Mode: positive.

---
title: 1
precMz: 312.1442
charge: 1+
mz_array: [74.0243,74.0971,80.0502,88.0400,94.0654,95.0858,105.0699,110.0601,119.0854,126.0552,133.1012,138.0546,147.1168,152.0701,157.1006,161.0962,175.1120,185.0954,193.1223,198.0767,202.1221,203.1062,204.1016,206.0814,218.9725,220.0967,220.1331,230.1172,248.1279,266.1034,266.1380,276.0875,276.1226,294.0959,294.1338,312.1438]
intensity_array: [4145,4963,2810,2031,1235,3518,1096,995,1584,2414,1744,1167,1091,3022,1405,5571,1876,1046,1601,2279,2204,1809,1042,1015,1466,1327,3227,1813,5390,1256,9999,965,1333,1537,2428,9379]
ann: ["C2H4NO2+","C4H12N+","C5H6N+","C3H6NO2+","C6H8N+","C7H11+","C8H9+","C6H8NO+","C9H11+","C6H8NO2+","C10H13+","C7H8NO2+","C11H15+","C8H10NO2+","C12H13+","C11H13O+","C12H15O+",null,"C12H17O2+","C9H12NO4+",null,"C13H15O2+","C12H14NO2+","C11H12NO3+",null,"C12H14NO3+ (loss of C3H8O3)","C13H18NO2+ (loss of C2H4O4)","C14H16NO2+ (loss of CH6O4)","C14H18NO3+ (loss of CH2O2 + H2O)","C13H16NO5+ (loss of C2H6O)",null,null,null,null,"C15H20NO5+ (loss of H2O)","C15H22NO6+ (precursor)"]
Annotation: Ion C15H22NO6+, likely [M+H]+ of C15H21NO6; structure open. Confidence 0.76. Retention 2.4 min.
Chance of each structure for C15H21NO6 [M+H]+: Domoic acid, CC(=CC=CC(C)C(=O)O)C1CNC(C(=O)O)C1CC(=O)O: 36% | other: 64%

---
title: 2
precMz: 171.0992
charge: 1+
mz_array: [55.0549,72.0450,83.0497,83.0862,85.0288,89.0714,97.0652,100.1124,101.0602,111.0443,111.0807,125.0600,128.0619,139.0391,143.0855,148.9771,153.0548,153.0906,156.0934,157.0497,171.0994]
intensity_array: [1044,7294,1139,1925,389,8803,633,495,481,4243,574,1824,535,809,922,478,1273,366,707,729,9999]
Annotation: By mass alone: 125.0600 C7H9O2+, 111.0443 C6H7O2+, 101.0602 C5H9O2+, 97.0652 C6H9O+. No formula scored well. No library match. Retention 2.3 min.

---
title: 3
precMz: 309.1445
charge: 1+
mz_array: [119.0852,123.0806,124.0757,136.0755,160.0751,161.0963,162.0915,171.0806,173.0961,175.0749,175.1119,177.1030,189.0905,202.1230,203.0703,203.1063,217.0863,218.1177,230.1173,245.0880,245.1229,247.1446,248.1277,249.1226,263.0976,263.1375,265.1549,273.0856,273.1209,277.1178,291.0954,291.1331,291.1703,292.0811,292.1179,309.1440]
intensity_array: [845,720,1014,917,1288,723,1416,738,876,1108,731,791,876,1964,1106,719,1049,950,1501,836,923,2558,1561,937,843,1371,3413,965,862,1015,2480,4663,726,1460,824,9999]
ann: ["C9H11+","C8H11O+","C7H10NO+","C8H10NO+","C10H10NO+","C11H13O+","C10H12NO+","C12H11O+","C12H13O+","C11H11O2+","C12H15O+","C10H13N2O+","C12H13O2+","C13H16NO+","C12H11O3+","C13H15O2+","C13H13O3+ (loss of C2H8N2O2)","C13H16NO2+ (loss of C2H5NO3)","C14H16NO2+ (loss of CH5NO3)",null,null,"C14H19N2O2+ (loss of CH2O3)",null,null,null,null,"C14H21N2O3+ (loss of CO2)",null,null,null,null,null,null,null,"C15H18NO5+ (loss of NH3)","C15H21N2O5+ (precursor)"]
Annotation: The ion is C15H21N2O5+. Confidence 1.00. Retention 2.3 min.

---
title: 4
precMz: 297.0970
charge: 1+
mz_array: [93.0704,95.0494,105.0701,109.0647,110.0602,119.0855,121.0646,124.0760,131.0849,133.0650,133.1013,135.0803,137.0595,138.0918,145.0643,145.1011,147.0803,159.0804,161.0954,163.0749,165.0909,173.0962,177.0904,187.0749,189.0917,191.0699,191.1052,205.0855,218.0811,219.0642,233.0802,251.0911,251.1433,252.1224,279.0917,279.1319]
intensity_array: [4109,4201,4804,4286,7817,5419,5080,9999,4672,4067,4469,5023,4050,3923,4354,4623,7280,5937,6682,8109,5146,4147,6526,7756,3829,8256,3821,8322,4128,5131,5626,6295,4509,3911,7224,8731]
ann: ["C7H9+","C6H7O+","C8H9+","C7H9O+",null,"C9H11+","C8H9O+",null,"C10H11+","C9H9O+","C10H13+","C9H11O+","C8H9O2+",null,"C10H9O+","C11H13+","C10H11O+","C11H11O+",null,"C10H11O2+","C10H13O2+","C12H13O+",null,"C12H11O2+","C12H13O2+","C11H11O3+",null,"C12H13O3+ (loss of C2H4O4)",null,null,null,"C13H15O5+ (loss of CH2O2)",null,null,null,null]
Annotation: Ion C14H17O7+, likely [M+H]+ of C14H16O7; structure open. A better scan would help confirm this. Confidence 0.73. Retention 2.3 min.

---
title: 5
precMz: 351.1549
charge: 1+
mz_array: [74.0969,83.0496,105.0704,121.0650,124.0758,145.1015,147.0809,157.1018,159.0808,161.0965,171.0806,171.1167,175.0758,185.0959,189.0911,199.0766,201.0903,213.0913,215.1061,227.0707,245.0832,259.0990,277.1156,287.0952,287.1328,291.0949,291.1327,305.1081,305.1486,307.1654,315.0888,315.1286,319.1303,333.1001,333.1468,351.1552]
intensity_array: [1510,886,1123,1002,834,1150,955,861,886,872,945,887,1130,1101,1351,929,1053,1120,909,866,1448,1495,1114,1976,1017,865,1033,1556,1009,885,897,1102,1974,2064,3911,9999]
ann: ["C4H12N+","C5H7O+","C8H9+","C8H9O+","C7H10NO+","C11H13+","C10H11O+","C12H13+","C11H11O+","C11H13O+","C12H11O+","C13H15+","C11H11O2+","C13H13O+","C12H13O2+","C13H11O2+",null,"C14H13O2+",null,"C14H11O3+",null,null,null,null,null,null,null,null,null,"C16H23N2O4+ (loss of CO2)",null,null,"C16H19N2O5+ (loss of CH4O)",null,null,"C17H23N2O6+ (precursor)"]
Annotation: Tentative composition C17H23N2O6+. A better scan would help confirm this. Confidence 0.86. Retention 2.3 min.

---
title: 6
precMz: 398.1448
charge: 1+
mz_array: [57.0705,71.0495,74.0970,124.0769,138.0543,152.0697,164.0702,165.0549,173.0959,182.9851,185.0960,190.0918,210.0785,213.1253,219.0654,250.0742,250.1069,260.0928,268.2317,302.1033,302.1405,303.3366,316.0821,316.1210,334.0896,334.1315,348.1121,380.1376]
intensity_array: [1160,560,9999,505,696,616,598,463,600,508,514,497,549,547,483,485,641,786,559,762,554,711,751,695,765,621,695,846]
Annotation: By mass alone: 74.0970 C4H12N+, 71.0495 C4H7O+. No formula scored well. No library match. Retention 2.4 min.

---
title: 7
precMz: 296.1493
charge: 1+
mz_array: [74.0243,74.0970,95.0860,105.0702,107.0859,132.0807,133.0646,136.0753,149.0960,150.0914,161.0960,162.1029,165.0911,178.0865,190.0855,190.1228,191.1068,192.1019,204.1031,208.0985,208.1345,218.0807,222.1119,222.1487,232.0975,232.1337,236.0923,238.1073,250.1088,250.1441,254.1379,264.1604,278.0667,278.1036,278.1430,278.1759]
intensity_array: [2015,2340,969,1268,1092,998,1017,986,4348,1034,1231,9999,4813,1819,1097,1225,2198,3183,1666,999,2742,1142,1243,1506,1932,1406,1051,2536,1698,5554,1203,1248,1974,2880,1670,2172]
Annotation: Precursor loses CH2O2 to 250.1441, C2H6O to 250.1088, CH2O2 + H2O to 232.1337, C2H2O3 to 222.1487. By mass alone: 162.1029 C9H12N3+, 150.0914 C9H12NO+, 132.0807 C9H10N+, 107.0859 C8H11+, 105.0702 C8H9+, 95.0860 C7H11+, 74.0970 C4H12N+, 74.0243 C2H4NO2+. No formula scored well. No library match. Retention 2.3 min.

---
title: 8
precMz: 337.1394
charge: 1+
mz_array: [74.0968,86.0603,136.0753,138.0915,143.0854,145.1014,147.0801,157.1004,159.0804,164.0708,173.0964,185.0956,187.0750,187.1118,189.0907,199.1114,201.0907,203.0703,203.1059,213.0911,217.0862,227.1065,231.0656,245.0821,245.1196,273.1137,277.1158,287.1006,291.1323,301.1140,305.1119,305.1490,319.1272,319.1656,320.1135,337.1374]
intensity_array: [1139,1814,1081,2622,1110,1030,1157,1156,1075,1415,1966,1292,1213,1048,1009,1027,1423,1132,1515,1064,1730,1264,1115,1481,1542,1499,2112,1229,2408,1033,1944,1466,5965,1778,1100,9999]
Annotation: Precursor loses NH3 to 320.1135. By mass alone: 145.1014 C11H13+, 138.0915 C8H12NO+, 86.0603 C4H8NO+, 74.0968 C4H12N+. No formula scored well. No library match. Retention 2.4 min.

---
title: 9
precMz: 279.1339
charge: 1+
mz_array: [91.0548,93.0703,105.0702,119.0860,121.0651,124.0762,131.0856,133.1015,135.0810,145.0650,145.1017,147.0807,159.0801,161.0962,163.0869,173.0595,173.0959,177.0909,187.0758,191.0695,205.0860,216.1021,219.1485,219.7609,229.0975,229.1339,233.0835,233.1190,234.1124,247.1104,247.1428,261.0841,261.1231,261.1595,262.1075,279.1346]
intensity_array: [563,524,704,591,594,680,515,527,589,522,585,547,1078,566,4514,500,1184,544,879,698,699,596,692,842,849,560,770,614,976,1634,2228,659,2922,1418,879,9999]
ann: ["C7H7+","C7H9+","C8H9+","C9H11+","C8H9O+","C7H10NO+","C10H11+","C10H13+","C9H11O+","C10H9O+","C11H13+","C10H11O+","C11H11O+","C11H13O+","C9H11N2O+","C11H9O2+","C12H13O+","C11H13O2+","C12H11O2+ (loss of C2H8N2O2)",null,"C12H13O3+ (loss of C2H6N2O)","C13H14NO2+ (loss of CH5NO2)",null,null,"C13H13N2O2+ (loss of CH6O2)",null,null,null,"C13H16NO3+ (loss of CH3NO)",null,null,null,"C14H17N2O3+ (loss of H2O)",null,"C14H16NO4+ (loss of NH3)","C14H19N2O4+ (precursor)"]
Annotation: Tentative composition C14H19N2O4+. Confidence 0.89. Retention 2.3 min.

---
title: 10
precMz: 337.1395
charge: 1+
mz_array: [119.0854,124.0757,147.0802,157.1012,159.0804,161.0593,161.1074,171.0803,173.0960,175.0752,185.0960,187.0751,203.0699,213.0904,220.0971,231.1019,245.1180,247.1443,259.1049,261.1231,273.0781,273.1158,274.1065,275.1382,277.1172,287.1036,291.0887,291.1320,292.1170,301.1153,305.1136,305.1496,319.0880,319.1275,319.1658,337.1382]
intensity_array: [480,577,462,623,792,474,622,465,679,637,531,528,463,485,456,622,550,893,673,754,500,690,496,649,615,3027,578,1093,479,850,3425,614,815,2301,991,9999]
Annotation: Precursor loses CH4O to 305.1136, C6H8O6 to 161.1074. By mass alone: 161.1074 C10H13N2+, 157.1012 C12H13+, 124.0757 C7H10NO+, 119.0854 C9H11+. No formula scored well. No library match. Retention 2.3 min.

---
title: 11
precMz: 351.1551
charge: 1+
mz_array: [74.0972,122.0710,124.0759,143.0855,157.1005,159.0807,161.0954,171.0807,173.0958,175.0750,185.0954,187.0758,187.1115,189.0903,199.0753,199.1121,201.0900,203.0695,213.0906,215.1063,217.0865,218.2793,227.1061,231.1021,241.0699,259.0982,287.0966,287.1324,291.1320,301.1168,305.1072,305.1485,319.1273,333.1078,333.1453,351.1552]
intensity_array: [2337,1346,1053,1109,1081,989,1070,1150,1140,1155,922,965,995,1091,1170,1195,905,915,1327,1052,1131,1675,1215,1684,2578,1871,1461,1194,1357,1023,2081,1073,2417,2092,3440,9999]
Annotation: Tentative composition C17H23N2O6+. Retention 2.4 min.

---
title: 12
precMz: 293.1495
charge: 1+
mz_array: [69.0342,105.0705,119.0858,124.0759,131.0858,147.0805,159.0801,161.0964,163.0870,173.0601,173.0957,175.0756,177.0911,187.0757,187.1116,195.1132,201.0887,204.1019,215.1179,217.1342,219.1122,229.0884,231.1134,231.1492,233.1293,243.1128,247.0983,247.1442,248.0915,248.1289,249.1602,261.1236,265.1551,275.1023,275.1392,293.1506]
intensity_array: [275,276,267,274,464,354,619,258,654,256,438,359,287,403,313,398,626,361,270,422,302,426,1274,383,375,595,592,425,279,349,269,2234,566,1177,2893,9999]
ann: ["C4H5O+","C8H9+","C9H11+","C7H10NO+","C10H11+","C10H11O+","C11H11O+","C11H13O+","C9H11N2O+","C11H9O2+","C12H13O+","C11H11O2+","C11H13O2+","C12H11O2+","C13H15O+","C10H15N2O2+ (loss of C5H6O2)",null,"C12H14NO2+ (loss of C3H7NO2)","C13H15N2O+ (loss of C2H6O3)","C13H17N2O+ (loss of C2H4O3)",null,null,"C13H15N2O2+ (loss of C2H6O2)","C14H19N2O+ (loss of CH2O3)","C13H17N2O2+ (loss of C2H4O2)","C14H15N2O2+ (loss of CH6O2)",null,"C14H19N2O2+ (loss of CH2O2)","C13H14NO4+ (loss of C2H7N)","C14H18NO3+ (loss of CH3NO)","C14H21N2O2+ (loss of CO2)","C14H17N2O3+ (loss of CH4O)","C14H21N2O3+ (loss of CO)",null,"C15H19N2O3+ (loss of H2O)","C15H21N2O4+ (precursor)"]
Annotation: Ion C15H21N2O4+, likely [M+H]+ of C15H20N2O4; structure open. Confidence 0.83. Retention 2.4 min.
Chance of each structure for C15H20N2O4 [M+H]+: COC(O)C1(C)C(C#N)=C(N)OC2=C1C(=O)CC(C)(C)C2: 42% | CC12C(=O)N3CCCN4C(=O)C1(C)C1(C)C4(O)OC3C21C: 3% | other: 55%

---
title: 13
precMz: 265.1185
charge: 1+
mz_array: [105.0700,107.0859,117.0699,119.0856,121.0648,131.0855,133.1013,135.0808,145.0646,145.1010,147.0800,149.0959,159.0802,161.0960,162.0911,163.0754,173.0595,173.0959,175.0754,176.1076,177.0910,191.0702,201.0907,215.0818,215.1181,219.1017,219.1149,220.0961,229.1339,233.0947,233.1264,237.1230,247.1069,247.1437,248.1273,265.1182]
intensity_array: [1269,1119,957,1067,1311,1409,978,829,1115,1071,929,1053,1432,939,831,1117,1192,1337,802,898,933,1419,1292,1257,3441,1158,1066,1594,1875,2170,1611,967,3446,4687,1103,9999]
ann: ["C8H9+","C8H11+","C9H9+","C9H11+","C8H9O+","C10H11+","C10H13+","C9H11O+","C10H9O+","C11H13+","C10H11O+","C10H13O+","C11H11O+","C11H13O+","C10H12NO+","C10H11O2+","C11H9O2+ (loss of C2H8N2O2)","C12H13O+ (loss of CH4N2O3)","C11H11O2+ (loss of C2H6N2O2)","C11H14NO+ (loss of C2H3NO3)","C11H13O2+ (loss of C2H4N2O2)","C11H11O3+ (loss of C2H6N2O)",null,"C12H11N2O2+ (loss of CH6O2)",null,null,null,null,null,null,null,"C12H17N2O3+ (loss of CO)",null,null,null,"C13H17N2O4+ (precursor)"]
Annotation: Ion C13H17N2O4+, likely [M+H]+ of C13H16N2O4; structure open. A better scan would help confirm this. Confidence 0.79. Retention 2.4 min.
Chance of each structure for C13H16N2O4 [M+H]+: Phenylacetylglutamine, NC(=O)CCC(NC(=O)Cc1ccccc1)C(=O)O: 26% | COc1ccc(C2=NNC(=O)CC2CO)cc1OC: 9% | NC(CC(=O)O)C(=O)NC1c2ccccc2CC1O: 3% | 4-amino-2-[(4-ethylbenzoyl)amino]-4-oxobutanoic acid, CCc1ccc(C(=O)NC(CC(N)=O)C(=O)O)cc1: 3% | other: 59%

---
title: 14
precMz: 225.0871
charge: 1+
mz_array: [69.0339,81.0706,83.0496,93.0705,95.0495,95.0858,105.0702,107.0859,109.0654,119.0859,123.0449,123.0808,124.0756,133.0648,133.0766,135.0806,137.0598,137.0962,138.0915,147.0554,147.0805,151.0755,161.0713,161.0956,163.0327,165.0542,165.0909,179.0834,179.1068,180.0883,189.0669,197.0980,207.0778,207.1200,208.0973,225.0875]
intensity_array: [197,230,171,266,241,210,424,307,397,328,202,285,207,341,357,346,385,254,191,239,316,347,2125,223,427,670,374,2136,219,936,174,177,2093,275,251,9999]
ann: ["C4H5O+","C6H9+","C5H7O+","C7H9+","C6H7O+","C7H11+","C8H9+","C8H11+","C7H9O+","C9H11+","C7H7O2+","C8H11O+","C7H10NO+","C9H9O+ (loss of CH4N2O3)","C8H9N2+ (loss of C2H4O4)","C9H11O+ (loss of CH2N2O3)","C8H9O2+ (loss of C2H4N2O2)","C9H13O+ (loss of CN2O3)","C8H12NO+ (loss of C2HNO3)","C8H7N2O+ (loss of C2H6O3)",null,"C9H11O2+ (loss of CH2N2O2)","C9H9N2O+ (loss of CH2O2 + H2O)",null,null,"C9H9O3+ (loss of CH4N2O)",null,null,null,null,"C10H9N2O2+ (loss of 2 H2O)",null,"C10H11N2O3+ (loss of H2O)",null,null,"C10H13N2O4+ (precursor)"]
Annotation: Ion C10H13N2O4+, likely [M+H]+ of C10H12N2O4; structure open. Confidence 0.89. Retention 2.4 min.

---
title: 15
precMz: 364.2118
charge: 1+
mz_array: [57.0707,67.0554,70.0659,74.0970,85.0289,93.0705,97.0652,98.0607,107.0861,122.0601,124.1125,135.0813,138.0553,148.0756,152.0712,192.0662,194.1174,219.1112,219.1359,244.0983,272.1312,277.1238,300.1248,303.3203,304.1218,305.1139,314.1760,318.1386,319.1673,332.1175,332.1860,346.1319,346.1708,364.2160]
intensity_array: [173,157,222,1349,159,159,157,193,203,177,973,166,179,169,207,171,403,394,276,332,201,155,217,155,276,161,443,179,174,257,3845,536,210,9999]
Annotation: Precursor loses CH4O to 332.1860. Ranked ion formulas (unconfirmed): C20H30NO5+ (score 0.70, explains 55%). If C20H30NO5+: fragment formulas: 332.1860 C19H26NO4+, 314.1760 C19H24NO3+, 194.1174 C11H16NO2+, 192.0662 C10H10NO3+, 152.0712 C8H10NO2+, 148.0756 C9H10NO+, 138.0553 C7H8NO2+, 135.0813 C9H11O+, 124.1125 C8H14N+, 122.0601 C7H8NO+, 107.0861 C8H11+, 98.0607 C5H8NO+, 97.0652 C6H9O+, 93.0705 C7H9+, 85.0289 C4H5O2+, 74.0970 C4H12N+, 70.0659 C4H8N+, 67.0554 C5H7+, 57.0707 C4H9+. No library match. Retention 2.4 min.

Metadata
Source given for the study: environmental samples
Acquired on: Q Exactive HF
Study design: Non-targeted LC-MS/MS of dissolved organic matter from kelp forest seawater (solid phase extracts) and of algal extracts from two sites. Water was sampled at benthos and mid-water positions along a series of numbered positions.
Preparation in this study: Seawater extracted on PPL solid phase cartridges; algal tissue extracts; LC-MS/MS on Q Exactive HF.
Run details: water position: Benthos; setting: kelp forest site 2; extract: PPL solid phase extraction; material: seawater dissolved organic matter
Dataset: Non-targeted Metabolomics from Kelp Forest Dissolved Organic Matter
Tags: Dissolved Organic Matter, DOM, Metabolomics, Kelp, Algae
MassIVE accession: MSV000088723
